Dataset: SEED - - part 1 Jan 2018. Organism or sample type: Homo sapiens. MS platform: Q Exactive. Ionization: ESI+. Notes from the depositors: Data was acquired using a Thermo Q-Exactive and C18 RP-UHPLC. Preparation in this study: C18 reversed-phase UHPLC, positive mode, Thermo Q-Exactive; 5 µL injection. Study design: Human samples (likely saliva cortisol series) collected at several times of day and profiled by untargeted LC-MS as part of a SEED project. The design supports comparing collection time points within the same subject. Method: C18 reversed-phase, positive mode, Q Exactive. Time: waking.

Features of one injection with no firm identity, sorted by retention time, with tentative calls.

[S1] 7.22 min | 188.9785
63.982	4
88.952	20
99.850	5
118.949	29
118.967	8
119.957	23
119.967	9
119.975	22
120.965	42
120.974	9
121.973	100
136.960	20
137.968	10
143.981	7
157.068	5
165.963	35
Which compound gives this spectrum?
Likely inorganic or metal-containing ion. Confidence 0.80.

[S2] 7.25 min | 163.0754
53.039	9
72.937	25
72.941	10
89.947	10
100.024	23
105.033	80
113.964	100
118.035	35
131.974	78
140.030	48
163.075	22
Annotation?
Composition C10H11O2+; not identified further.

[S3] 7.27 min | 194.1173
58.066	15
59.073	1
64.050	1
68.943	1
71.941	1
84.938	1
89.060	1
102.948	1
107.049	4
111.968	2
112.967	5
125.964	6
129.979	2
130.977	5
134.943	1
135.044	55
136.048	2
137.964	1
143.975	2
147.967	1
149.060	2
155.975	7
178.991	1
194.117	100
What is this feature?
Precursor loses C3H9N to 135.044. Composition C11H16NO2+; not identified further. A better scan would help confirm this. Confidence 0.95.

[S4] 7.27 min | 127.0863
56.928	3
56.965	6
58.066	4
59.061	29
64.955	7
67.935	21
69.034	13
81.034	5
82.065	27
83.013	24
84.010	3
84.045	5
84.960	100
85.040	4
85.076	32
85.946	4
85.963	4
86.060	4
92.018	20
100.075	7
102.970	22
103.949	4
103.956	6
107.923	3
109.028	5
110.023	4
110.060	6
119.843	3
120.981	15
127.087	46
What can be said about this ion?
Precursor loses C2H2O to 85.076, CH3NO to 82.065. Ion C6H11N2O+, likely [M+H]+ of C6H10N2O; structure open.

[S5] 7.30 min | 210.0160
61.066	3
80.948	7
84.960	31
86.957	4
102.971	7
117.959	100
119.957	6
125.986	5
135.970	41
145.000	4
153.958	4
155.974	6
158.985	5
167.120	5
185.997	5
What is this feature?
Likely inorganic or metal-containing ion. Confidence 0.80.

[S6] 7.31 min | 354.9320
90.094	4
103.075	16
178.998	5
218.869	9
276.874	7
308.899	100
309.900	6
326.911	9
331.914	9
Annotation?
Likely inorganic or metal-containing ion. Confidence 0.80.

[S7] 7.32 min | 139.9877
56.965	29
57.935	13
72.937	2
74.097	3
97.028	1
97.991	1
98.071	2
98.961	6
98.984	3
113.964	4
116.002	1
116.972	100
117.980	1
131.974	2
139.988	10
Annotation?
Likely inorganic or metal-containing ion. Confidence 0.80.

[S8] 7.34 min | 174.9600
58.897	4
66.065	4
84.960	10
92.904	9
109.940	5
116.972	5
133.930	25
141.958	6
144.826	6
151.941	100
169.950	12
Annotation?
Likely inorganic or metal-containing ion. Confidence 0.80.

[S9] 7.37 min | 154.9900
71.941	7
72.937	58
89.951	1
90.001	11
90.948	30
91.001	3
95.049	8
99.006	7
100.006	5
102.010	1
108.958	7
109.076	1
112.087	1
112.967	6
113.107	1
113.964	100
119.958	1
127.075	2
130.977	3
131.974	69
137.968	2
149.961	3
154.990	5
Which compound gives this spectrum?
Likely inorganic or metal-containing ion. Confidence 0.80.

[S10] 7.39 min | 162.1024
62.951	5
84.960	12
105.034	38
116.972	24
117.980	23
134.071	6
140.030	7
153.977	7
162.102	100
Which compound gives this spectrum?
Precursor loses C2H4 to 134.071. By mass alone: 134.071 C7H8N3+. Formula: undetermined. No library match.

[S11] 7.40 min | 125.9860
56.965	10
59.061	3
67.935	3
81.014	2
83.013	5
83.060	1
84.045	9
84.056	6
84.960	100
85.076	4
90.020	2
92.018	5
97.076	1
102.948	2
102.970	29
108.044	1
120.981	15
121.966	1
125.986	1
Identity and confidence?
Probably not a sample metabolite as such: calcium adduct ion, CaC3H4NO2+. Confidence 0.65.

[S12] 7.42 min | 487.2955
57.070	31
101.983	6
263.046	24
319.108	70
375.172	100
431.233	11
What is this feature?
Precursor loses C4H8 to 431.233. [M+H]+ of C29H43O4P; best candidate, uncertain: CC(C)(C)c1cc2c(c(C(C)(C)C)c1)OP(=O)(O)Oc1c(cc(C(C)(C)C)cc1C(C)(C)C)C2. Class: Organic phosphoric acids and derivatives. Confidence 0.53.
Ranked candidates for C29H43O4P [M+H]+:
CC(C)(C)c1cc2c(c(C(C)(C)C)c1)OP(=O)(O)Oc1c(cc(C(C)(C)C)cc1C(C)(C)C)C2: 53%
CC(C)(C)c1ccc2c(C(C)(C)C)c1Cc1c(C(C)(C)C)ccc(c1C(C)(C)C)OP(=O)(O)O2: 4%
COP1(=O)Oc2c(cc(C(C)(C)C)cc2C(C)(C)C)-c2cc(C(C)(C)C)cc(C(C)(C)C)c2O1: 4%
CC(C)(C)c1cc2c(c(C(C)(C)C)c1)Cc1c(cc(C(C)(C)C)cc1C(C)(C)C)OP(=O)(O)O2: 4%
other: 35%

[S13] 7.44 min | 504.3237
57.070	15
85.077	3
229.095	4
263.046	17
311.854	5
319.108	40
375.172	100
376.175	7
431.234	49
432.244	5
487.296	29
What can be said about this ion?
Precursor loses NH3 to 487.296. [M+NH4]+ of C29H43O4P; best candidate, uncertain: CC(C)(C)c1cc2c(c(C(C)(C)C)c1)OP(=O)(O)Oc1c(cc(C(C)(C)C)cc1C(C)(C)C)C2. Confidence 0.62.
Ranked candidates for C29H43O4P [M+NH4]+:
CC(C)(C)c1cc2c(c(C(C)(C)C)c1)OP(=O)(O)Oc1c(cc(C(C)(C)C)cc1C(C)(C)C)C2: 62%
other: 38%

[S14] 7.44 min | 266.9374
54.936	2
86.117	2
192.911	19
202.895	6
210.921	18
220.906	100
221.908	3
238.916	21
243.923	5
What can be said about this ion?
Likely inorganic or metal-containing ion. Confidence 0.80.

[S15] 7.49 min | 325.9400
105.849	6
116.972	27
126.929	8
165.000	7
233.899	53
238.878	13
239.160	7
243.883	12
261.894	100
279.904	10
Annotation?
Likely inorganic or metal-containing ion. Confidence 0.80.
